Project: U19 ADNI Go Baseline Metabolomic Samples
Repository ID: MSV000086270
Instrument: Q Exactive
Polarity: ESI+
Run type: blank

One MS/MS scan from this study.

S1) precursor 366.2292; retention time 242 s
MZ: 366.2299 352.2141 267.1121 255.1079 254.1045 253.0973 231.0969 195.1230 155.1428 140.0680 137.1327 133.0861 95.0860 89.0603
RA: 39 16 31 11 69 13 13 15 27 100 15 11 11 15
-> Fragments with one fitting formula: 155.1428 C10H19O+, 137.1327 C10H17+, 133.0861 C6H13O3+, 95.0860 C7H11+, 89.0603 C4H9O2+. No confident formula. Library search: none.
